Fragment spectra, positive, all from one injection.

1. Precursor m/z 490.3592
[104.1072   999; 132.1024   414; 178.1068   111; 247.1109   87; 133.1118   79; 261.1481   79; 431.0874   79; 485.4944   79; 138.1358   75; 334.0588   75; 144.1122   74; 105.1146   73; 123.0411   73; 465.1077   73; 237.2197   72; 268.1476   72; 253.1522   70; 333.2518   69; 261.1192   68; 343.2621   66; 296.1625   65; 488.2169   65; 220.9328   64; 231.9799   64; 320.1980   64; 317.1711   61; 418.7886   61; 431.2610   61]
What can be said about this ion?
Best ion formula, uncertain: C29H48NO5+. A better scan would help confirm this. Confidence 0.76. Elutes at 6.3 min.
Peak formulas, by exact mass: 104.1072 C5H14NO+ | 132.1024 C6H14NO2+ | 178.1068 C7H16NO4+ | 237.2197 C16H29O+ | 247.1109 C18H15O+ | 261.1481 C16H21O3+ | 317.1711 C19H25O4+ loss of C10H23NO | 343.2621 C23H35O2+ loss of C6H13NO3

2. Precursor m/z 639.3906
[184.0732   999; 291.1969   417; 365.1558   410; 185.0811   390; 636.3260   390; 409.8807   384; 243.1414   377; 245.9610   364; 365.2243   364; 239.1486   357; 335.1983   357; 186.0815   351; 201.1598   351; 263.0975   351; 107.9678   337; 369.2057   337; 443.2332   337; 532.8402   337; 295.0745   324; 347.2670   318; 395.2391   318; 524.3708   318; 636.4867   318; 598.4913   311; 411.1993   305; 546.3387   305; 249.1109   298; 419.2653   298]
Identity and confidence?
Best ion formula, uncertain: C34H57NO8P+. The selected precursor is its M+1 isotope peak. Elutes at 6.8 min.

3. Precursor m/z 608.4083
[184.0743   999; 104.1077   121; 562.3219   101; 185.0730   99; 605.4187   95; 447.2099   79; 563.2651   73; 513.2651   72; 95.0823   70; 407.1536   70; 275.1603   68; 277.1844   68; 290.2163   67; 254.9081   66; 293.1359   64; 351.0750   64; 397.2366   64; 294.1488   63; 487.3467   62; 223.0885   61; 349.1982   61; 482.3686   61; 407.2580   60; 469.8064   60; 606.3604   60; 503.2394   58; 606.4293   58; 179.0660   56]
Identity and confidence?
Tentatively the lipid LPC 26:5 (C34H60NO7P, [M+H-H2O]+). Confidence 0.56. Elutes at 6.8 min.
Peak formulas, by exact mass: 104.1077 C5H14NO+ | 407.2580 C20H40O6P+

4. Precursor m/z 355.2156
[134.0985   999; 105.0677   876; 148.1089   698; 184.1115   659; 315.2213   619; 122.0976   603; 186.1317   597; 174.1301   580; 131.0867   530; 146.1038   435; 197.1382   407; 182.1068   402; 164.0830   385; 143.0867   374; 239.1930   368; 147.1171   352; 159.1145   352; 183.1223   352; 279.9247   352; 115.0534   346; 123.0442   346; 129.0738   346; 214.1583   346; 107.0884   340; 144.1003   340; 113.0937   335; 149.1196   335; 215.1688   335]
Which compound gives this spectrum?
Best ion formula, uncertain: C22H28FN2O+. A better scan would help confirm this. Much of the strong signal is not assigned to this ion. Elutes at 7.1 min.

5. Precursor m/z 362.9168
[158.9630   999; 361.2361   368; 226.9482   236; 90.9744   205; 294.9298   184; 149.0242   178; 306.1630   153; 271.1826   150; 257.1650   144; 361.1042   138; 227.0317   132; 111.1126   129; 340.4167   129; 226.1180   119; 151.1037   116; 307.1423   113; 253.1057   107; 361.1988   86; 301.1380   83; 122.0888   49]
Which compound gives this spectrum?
Reads as inorganic or metal-containing ion. A better scan would help confirm this. Confidence 0.75. Elutes at 9.3 min.

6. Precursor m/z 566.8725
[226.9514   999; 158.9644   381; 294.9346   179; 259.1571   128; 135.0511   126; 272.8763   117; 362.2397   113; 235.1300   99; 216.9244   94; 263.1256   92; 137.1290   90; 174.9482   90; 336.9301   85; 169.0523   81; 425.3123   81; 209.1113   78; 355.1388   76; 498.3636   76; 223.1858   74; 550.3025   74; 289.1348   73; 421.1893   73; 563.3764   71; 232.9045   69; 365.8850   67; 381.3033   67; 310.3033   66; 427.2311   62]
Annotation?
Reads as inorganic or metal-containing ion. A better scan would help confirm this. Confidence 0.75. Elutes at 9.3 min.

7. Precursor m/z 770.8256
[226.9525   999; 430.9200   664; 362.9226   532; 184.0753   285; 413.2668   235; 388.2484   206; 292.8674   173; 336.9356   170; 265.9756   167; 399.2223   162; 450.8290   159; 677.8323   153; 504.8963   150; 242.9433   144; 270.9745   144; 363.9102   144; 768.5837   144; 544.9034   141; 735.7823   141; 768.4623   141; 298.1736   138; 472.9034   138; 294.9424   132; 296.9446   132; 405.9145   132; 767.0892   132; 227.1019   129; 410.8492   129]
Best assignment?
Likely salt cluster ion: C8H13O23S2Na10+. A better scan would help confirm this. Confidence 0.76. Elutes at 9.4 min.

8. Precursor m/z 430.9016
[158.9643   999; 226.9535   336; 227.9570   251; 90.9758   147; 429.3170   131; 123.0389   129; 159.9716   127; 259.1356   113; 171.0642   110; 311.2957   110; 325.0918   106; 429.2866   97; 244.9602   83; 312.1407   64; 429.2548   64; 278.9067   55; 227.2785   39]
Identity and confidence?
Reads as inorganic or metal-containing ion. Confidence 0.80. Elutes at 9.5 min.

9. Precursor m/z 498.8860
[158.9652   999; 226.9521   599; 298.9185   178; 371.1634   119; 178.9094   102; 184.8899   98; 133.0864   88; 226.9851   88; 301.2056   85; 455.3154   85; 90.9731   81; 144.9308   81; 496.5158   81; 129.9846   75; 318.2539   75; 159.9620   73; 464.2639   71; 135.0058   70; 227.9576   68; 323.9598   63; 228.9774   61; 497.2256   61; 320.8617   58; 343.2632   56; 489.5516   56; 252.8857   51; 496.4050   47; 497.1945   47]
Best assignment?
Reads as inorganic or metal-containing ion. A better scan would help confirm this. Confidence 0.71. Elutes at 9.9 min.

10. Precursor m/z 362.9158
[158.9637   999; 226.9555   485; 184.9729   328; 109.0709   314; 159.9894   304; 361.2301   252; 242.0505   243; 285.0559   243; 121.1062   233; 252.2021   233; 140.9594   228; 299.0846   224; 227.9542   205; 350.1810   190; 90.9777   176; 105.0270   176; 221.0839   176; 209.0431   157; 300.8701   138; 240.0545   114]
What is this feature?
Reads as inorganic or metal-containing ion. A better scan would help confirm this. Confidence 0.52. Elutes at 9.9 min.

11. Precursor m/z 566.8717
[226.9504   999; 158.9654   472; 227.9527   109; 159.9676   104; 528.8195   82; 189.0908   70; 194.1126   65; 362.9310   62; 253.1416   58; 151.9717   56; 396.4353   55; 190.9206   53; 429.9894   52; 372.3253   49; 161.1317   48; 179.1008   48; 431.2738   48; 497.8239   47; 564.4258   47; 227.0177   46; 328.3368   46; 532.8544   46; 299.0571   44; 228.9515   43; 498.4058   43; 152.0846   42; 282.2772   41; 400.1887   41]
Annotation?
Reads as inorganic or metal-containing ion. A better scan would help confirm this. Confidence 0.56. Elutes at 9.9 min.

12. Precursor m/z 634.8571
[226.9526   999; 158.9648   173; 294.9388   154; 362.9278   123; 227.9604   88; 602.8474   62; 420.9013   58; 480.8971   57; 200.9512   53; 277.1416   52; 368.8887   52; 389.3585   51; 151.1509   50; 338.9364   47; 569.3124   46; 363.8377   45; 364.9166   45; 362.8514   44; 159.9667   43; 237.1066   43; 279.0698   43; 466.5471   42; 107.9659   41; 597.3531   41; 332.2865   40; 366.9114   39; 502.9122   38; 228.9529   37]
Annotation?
Reads as inorganic or metal-containing ion. A better scan would help confirm this. Confidence 0.76. Elutes at 9.9 min.

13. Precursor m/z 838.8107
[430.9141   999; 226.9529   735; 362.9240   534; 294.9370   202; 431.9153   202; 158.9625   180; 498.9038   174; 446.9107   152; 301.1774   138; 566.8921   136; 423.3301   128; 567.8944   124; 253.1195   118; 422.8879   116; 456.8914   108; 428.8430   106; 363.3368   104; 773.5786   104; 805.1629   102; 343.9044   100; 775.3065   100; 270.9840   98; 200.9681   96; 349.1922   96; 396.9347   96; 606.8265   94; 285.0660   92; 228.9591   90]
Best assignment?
Likely salt cluster ion: C9H11N2O25Na11K+. A better scan would help confirm this. Confidence 0.68. Elutes at 9.9 min.

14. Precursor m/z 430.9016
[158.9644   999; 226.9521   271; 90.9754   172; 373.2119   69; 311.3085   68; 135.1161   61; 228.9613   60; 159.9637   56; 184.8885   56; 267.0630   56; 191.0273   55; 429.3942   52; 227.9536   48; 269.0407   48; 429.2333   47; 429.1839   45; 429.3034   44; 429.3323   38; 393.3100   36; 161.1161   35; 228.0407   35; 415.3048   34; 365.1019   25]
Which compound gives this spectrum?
Reads as inorganic or metal-containing ion. Confidence 0.80. Elutes at 10.0 min.

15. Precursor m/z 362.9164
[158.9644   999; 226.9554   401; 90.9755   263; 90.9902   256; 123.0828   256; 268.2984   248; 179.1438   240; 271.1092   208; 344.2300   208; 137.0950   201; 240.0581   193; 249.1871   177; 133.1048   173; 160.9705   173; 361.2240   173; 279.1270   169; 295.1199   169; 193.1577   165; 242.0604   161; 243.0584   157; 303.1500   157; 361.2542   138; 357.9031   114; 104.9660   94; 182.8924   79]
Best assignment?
Reads as inorganic or metal-containing ion. A better scan would help confirm this. Confidence 0.75. Elutes at 10.4 min.

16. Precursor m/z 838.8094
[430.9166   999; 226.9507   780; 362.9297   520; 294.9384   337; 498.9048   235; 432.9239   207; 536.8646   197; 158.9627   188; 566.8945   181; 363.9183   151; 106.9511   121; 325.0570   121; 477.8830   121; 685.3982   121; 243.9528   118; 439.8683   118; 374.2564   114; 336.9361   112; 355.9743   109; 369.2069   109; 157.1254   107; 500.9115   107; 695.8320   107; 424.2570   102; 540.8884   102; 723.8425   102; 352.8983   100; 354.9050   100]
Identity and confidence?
Likely salt cluster ion: C9H11N2O25Na11K+. A better scan would help confirm this. Confidence 0.68. Elutes at 10.4 min.

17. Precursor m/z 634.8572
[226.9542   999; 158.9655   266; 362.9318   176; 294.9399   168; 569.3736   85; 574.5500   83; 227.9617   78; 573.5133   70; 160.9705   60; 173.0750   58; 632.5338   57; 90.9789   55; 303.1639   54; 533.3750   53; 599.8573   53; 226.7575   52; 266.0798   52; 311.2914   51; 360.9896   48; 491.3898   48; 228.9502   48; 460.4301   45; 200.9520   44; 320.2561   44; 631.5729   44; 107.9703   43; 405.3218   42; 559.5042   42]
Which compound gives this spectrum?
Reads as inorganic or metal-containing ion. A better scan would help confirm this. Confidence 0.77. Elutes at 10.4 min.

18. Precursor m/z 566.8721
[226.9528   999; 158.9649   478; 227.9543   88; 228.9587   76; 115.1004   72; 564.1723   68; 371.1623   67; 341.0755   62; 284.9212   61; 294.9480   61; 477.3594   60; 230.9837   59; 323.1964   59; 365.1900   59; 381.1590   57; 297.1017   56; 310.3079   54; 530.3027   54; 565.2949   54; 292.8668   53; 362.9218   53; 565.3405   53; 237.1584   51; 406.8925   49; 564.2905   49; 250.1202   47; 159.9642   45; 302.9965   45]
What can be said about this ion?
Reads as inorganic or metal-containing ion. A better scan would help confirm this. Confidence 0.75. Elutes at 10.5 min.

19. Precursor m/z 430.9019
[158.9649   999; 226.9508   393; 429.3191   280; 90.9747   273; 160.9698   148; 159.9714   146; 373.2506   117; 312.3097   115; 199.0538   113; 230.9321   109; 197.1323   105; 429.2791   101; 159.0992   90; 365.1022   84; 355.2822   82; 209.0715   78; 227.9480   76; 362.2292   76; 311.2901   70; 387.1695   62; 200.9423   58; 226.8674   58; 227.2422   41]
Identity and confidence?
Reads as inorganic or metal-containing ion. Confidence 0.80. Elutes at 10.5 min.

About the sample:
Source: Acropora yongei
Acquired on: maXis
Sample: extract: 70% methanol; material: coral tissue extract; method: C18 UPLC, positive ESI, maXis Q-TOF
Data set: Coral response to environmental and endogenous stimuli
Tags: coral, bleaching, growth, ontogeny
Repository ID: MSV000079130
